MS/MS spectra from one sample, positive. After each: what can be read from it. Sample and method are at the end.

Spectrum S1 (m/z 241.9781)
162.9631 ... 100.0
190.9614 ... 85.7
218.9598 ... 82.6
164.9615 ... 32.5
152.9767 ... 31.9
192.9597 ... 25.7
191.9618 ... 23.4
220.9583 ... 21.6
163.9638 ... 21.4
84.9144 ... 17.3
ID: Likely inorganic or metal-containing ion. Eluted at 0.2 min.

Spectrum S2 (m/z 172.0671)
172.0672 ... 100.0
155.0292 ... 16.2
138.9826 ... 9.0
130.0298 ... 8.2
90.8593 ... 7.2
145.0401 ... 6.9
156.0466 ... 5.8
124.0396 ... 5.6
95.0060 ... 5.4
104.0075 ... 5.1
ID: No confident formula. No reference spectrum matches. Eluted at 0.5 min.

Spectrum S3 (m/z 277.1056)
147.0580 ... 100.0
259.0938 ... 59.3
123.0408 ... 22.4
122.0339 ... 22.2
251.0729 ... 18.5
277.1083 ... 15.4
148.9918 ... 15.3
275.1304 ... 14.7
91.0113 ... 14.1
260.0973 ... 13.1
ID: Losses from the precursor: H2O to 259.0938. No confident formula. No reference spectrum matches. Eluted at 0.8 min.

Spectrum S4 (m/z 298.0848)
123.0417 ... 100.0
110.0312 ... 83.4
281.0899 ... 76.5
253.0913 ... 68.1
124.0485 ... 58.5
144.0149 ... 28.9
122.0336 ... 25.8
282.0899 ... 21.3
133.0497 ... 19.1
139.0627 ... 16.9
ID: Low-mass fragments fit 133.0497 C5H9O4+. No confident formula. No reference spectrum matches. Eluted at 1.5 min.

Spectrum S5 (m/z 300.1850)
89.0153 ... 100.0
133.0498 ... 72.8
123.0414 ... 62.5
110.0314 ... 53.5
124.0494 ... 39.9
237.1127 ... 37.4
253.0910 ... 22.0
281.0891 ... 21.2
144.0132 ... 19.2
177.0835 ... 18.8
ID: No confident formula. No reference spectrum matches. Eluted at 2.2 min.

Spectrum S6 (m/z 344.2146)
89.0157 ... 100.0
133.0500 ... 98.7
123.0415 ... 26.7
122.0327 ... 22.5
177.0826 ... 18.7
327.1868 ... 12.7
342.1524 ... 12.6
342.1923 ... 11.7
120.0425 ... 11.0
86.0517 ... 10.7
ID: Losses from the precursor: NH3 to 327.1868. Low-mass fragments fit 133.0500 C5H9O4+. No confident formula. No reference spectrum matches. Eluted at 2.2 min.

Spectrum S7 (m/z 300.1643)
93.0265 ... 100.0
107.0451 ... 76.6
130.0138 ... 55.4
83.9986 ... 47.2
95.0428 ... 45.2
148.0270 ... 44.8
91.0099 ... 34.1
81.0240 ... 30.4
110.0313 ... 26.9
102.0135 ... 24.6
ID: No confident formula. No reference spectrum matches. Eluted at 2.3 min.

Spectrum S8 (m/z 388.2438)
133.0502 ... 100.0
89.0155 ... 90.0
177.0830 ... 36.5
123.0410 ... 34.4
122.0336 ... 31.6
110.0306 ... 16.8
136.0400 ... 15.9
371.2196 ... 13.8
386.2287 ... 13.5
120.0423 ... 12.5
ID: No confident formula. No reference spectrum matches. Eluted at 2.3 min.

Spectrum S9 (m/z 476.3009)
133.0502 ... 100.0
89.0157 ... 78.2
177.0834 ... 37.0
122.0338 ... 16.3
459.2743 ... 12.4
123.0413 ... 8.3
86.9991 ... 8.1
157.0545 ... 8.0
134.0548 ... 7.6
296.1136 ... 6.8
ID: Ion formula probably C27H42NO6+. A better scan would help confirm this. Eluted at 2.4 min.

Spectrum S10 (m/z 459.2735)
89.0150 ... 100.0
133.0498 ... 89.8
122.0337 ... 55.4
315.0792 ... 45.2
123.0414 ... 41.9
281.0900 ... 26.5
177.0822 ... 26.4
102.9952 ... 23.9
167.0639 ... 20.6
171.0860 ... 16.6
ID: Low-mass fragments fit 133.0498 C5H9O4+. No confident formula. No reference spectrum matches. Eluted at 2.4 min.

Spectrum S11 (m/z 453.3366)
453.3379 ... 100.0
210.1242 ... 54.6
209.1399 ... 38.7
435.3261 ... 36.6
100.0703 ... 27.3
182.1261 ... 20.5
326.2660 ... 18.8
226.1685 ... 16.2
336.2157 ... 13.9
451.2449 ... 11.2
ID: Ion formula probably C30H45O3+. A better scan would help confirm this. Eluted at 2.5 min.

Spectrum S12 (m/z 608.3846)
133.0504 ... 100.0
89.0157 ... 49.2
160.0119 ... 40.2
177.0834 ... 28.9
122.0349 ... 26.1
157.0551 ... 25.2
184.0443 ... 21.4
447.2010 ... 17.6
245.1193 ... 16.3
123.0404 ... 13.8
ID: Low-mass fragments fit 133.0504 C6H5N4+, 122.0349 C5H4N3O+. No confident formula. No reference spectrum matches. Eluted at 2.5 min.

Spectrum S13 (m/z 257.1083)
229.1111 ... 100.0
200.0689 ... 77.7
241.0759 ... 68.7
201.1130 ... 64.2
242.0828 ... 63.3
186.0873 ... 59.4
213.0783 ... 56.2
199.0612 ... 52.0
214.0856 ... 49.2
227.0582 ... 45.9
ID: No confident formula. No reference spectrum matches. Eluted at 2.7 min.

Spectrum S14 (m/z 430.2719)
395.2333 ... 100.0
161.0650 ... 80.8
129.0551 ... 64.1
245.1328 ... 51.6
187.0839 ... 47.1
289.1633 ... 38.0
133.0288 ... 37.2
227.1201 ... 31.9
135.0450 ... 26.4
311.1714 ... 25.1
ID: Losses from the precursor: H2O + NH3 to 395.2333. Low-mass fragments fit 129.0551 C6H9O3+. No confident formula. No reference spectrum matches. Eluted at 2.8 min.

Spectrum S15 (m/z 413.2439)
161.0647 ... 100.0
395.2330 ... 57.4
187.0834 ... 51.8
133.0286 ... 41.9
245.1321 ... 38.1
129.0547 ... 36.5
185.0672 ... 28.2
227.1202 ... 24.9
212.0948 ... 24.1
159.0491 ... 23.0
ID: Losses from the precursor: H2O to 395.2330. Low-mass fragments fit 129.0547 C6H9O3+. No confident formula. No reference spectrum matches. Eluted at 2.8 min.

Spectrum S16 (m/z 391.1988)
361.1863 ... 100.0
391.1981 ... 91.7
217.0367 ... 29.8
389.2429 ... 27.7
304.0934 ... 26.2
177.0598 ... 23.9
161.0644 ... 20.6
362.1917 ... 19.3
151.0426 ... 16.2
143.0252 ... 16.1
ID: Losses from the precursor: CH2O to 361.1863. No confident formula. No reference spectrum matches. Eluted at 2.8 min.

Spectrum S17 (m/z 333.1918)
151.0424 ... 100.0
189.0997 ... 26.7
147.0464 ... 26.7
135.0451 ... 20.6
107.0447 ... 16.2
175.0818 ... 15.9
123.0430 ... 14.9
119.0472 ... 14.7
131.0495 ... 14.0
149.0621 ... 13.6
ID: No confident formula. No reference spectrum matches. Eluted at 2.8 min.

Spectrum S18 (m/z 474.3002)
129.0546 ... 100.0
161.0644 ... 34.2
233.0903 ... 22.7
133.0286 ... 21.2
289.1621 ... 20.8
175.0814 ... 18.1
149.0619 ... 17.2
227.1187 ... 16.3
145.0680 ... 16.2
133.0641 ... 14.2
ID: Low-mass fragments fit 129.0546 C6H9O3+. No confident formula. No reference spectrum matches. Eluted at 2.9 min.

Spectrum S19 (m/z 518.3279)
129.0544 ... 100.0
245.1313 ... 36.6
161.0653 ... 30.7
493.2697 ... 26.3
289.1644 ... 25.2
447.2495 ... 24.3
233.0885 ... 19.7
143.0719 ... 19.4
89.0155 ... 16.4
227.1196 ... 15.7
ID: Low-mass fragments fit 129.0544 C6H9O3+. No confident formula. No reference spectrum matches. Eluted at 2.9 min.

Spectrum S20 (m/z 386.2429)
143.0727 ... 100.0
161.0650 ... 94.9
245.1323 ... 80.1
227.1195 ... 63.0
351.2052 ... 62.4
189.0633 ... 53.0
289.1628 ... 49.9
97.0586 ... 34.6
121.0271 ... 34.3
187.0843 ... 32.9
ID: Losses from the precursor: H2O + NH3 to 351.2052. No confident formula. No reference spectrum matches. Eluted at 2.9 min.

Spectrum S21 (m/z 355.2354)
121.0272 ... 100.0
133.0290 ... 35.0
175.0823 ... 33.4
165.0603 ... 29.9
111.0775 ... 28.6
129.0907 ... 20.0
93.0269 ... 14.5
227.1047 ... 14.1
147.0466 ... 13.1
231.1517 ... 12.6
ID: Low-mass fragments fit 129.0907 C7H13O2+. No confident formula. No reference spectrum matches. Eluted at 3.0 min.

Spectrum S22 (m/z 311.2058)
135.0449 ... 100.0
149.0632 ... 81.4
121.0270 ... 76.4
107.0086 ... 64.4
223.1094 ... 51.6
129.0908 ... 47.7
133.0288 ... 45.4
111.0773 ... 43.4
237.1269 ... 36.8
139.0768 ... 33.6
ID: No confident formula. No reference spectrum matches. Eluted at 3.0 min.

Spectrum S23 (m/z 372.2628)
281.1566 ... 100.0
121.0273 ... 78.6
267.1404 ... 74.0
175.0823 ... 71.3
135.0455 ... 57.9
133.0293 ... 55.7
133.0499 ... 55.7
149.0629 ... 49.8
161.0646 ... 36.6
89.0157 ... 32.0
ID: Low-mass fragments fit 133.0499 C5H9O4+. No confident formula. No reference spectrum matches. Eluted at 3.0 min.

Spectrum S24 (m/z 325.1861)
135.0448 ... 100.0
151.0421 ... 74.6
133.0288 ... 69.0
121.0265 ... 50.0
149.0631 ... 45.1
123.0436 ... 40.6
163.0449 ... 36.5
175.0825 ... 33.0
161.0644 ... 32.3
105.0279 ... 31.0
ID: Low-mass fragments fit 123.0436 C7H7O2+. No confident formula. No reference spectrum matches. Eluted at 3.0 min.

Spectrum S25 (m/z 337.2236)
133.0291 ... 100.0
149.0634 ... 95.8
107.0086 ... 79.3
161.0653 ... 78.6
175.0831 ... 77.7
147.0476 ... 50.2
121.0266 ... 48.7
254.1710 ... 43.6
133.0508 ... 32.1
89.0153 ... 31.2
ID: Low-mass fragments fit 133.0508 C6H5N4+. No confident formula. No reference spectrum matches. Eluted at 3.0 min.

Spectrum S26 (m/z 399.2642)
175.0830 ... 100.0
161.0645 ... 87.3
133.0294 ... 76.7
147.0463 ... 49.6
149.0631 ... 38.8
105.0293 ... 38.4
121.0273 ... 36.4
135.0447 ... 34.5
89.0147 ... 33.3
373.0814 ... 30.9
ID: No confident formula. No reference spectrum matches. Eluted at 3.1 min.

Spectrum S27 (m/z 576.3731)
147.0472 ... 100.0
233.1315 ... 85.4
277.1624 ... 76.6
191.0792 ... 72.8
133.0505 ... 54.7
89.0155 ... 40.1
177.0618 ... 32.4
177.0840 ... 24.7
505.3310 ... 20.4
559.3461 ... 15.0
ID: Losses from the precursor: NH3 to 559.3461. Low-mass fragments fit 133.0505 C6H5N4+. No confident formula. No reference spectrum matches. Eluted at 3.1 min.

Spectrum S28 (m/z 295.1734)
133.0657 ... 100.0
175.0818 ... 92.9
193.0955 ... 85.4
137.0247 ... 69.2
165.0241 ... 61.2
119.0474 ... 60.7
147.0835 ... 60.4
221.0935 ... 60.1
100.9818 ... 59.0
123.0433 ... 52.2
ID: No confident formula. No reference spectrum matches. Eluted at 3.2 min.

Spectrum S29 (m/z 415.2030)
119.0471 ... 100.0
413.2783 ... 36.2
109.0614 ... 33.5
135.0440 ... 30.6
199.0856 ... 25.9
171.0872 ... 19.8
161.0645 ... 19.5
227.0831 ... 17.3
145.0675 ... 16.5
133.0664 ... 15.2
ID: Low-mass fragments fit 171.0872 C6H11N4O2+. No confident formula. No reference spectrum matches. Eluted at 3.2 min.

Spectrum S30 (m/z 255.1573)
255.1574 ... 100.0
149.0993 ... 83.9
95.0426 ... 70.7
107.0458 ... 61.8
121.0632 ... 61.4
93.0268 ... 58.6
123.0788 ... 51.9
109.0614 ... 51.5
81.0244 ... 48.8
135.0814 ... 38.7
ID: No confident formula. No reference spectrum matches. Eluted at 3.3 min.

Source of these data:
Organism: Pseudo-nitzschia multistriata
Acquired on: impact HD
Material: culture supernatant (exometabolome)
Extract: methanol; C18 solid phase extraction
Dataset: Pseudo-nitzschia multistriata
Accession: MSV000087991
